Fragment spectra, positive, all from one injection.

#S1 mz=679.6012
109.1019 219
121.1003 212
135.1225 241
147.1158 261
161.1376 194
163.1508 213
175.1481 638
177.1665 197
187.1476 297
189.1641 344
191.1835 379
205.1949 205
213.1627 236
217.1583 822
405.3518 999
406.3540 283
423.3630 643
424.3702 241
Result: Best ion formula, uncertain: C46H79O3+. Observed at 713 s.
Ranked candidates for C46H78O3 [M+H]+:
  CCCCCCCCCCCCCCCC(=O)OC1CCC2(C)C3C4OC4C4(C)C(=CCC5(C)CCC(C)(C)CC54)C3(C)CCC2C1(C)C 0.29
  not listed 0.71
Peaks:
  109.1019 C8H13+
  175.1481 C13H19+
  187.1476 C14H19+
  189.1641 C14H21+
  205.1949 C15H25+
  213.1627 C16H21+
  217.1583 C15H21O+
  405.3518 C30H45+
  423.3630 C30H47O+
  424.3702 C30H48O+•

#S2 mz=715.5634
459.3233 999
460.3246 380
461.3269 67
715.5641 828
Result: Best ion formula, uncertain: C46H76NaO4+. This ion alone may not settle the call. Observed at 717 s.
Peaks:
  459.3233 C30H44NaO2+
  715.5641 C46H76NaO4+ precursor

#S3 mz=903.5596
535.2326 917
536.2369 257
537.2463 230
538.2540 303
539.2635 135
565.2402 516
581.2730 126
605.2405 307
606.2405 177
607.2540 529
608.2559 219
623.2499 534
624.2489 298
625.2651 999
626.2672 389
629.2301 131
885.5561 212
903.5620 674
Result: Best ion formula, uncertain: C55H75N4O7+. Observed at 726 s.
Ranked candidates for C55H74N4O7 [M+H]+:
  C=Cc1c(C)c2cc3nc(c4c5nc(cc6[nH]c(cc1[nH]2)c(C)c6CC)C(C)=C5C(=O)OC4(O)C(=O)OC)C(CCC(=O)OCC=C(C)CCCC(C)CCCC(C)CCCC(C)C)C3C 0.07
  CCC1=C(C)C2=NC1=CC1=C(C)C3=C(O)C(O)(C(=O)OC)C(=C4NC(=CC5=NC(=C2)C(C(C)=O)=C5C)C(C)C4CCC(=O)OCC=C(C)CCCC(C)CCCC(C)CCCC(C)C)C3=N1 0.05
  not listed 0.88
Peaks:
  535.2326 C32H31N4O4+
  538.2540 C29H36N3O7+
  539.2635 C32H35N4O4+
  581.2730 C34H37N4O5+
  605.2405 C35H33N4O6+
  607.2540 C35H35N4O6+
  623.2499 C35H35N4O7+
  625.2651 C35H37N4O7+
  885.5561 C55H73N4O6+ loss of H2O
  903.5620 C55H75N4O7+ precursor

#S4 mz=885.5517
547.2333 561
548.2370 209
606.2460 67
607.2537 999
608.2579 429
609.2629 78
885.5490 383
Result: C55H73N4O6+; most likely C55H72N4O6 as [M+H]+. No structure assigned. Observed at 727 s.
Ranked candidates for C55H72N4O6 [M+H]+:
  C=CC1=C(C)C2=NC1=CC1=NC(=C(CC)C1=CO)C=c1[nH]c3c(c1C)C(=O)C(C(=O)OC)C=3C1=NC(=C2)C(C)C1CCC(=O)OCC=C(C)CCCC(C)CCCC(C)CCCC(C)C 0.30
  C=CC1=C(C)C2=NC1=CC1=NC(=CC3=NC4=C(C5=NC(=C2)C(C)C5CCC(=O)OCC=C(C)CCCC(C)CCCC(C)CCCC(C)C)C(O)(C(=O)OC)C(=O)C4=C3C)C(CC)=C1C 0.07
  C=CC1=C2C=C3N=C(C=c4[nH]c5c(c4C)C(=O)C(C(=O)OC)C=5C4=NC(=CC(=N2)C1=CO)C(C)C4CCC(=O)OCC=C(C)CCCC(C)CCCC(C)CCCC(C)C)C(CC)=C3C 0.04
  not listed 0.59
Peaks:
  547.2333 C33H31N4O4+
  607.2537 C35H35N4O6+
  885.5490 C55H73N4O6+ precursor

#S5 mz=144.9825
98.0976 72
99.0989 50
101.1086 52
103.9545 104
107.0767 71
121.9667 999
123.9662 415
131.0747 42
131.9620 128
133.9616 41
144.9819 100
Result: Likely inorganic or metal-containing ion. Observed at 733 s.

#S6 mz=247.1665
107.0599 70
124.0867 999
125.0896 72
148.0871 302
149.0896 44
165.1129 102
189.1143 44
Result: Best ion formula, uncertain: C12H19N6+. Observed at 734 s.
Peaks:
  107.0599 C6H7N2+ loss of C6H12N4
  124.0867 C6H10N3+ loss of C6H9N3
  148.0871 C8H10N3+ loss of C4H9N3
  165.1129 C8H13N4+ loss of C4H6N2
  189.1143 C10H13N4+ loss of C2H6N2

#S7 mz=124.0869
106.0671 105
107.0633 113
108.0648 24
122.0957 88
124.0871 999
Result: The ion is C6H10N3+. This scan alone may not settle the call. Observed at 735 s.

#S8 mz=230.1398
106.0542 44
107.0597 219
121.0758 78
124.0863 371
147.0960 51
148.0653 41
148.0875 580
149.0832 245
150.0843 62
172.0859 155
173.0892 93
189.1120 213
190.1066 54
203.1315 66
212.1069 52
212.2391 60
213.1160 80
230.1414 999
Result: Low-mass fragments fit 172.0859 C10H10N3+, 124.0863 C6H10N3+, 121.0758 C7H9N2+, 107.0597 C6H7N2+. Observed at 736 s.

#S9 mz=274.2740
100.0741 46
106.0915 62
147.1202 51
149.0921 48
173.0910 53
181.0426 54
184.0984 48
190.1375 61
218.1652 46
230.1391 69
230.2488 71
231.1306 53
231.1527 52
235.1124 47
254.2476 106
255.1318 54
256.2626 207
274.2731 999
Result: The ion is C16H36NO2+. Observed at 737 s.

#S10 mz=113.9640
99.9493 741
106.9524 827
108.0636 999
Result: Likely inorganic or metal-containing ion. This scan alone may not settle the call. Observed at 748 s.

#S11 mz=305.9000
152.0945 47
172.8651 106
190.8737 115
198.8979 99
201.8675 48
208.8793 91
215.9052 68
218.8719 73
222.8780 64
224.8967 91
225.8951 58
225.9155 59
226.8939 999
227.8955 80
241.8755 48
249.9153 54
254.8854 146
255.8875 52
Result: Best ion formula, uncertain: C4H6BrNO8P+. Observed at 749 s.

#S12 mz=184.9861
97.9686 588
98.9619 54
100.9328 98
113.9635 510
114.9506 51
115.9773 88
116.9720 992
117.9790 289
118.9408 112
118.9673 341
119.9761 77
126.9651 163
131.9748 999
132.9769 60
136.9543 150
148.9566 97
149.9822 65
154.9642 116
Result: Likely inorganic or metal-containing ion. Observed at 749 s.

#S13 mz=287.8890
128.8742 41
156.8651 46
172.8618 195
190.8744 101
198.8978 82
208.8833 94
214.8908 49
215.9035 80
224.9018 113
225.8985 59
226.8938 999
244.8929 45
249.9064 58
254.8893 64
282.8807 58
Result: Likely inorganic or metal-containing ion. Observed at 752 s.

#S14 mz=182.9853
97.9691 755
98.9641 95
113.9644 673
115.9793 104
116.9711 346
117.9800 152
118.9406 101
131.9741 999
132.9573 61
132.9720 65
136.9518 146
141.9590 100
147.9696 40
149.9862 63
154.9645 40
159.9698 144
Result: Likely inorganic or metal-containing ion. Observed at 752 s.

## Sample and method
Organism or sample type: Atta texana
Acquired on: maXis
Study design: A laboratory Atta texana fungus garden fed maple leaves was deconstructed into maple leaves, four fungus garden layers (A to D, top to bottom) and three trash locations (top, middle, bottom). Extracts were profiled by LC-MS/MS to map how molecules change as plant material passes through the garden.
Run details: method: C18 reversed phase LC, maXis Q-TOF, ESI positive; material: fungus garden; setting: fungus garden layer D; extract: dichloromethane-methanol (2:1)
Data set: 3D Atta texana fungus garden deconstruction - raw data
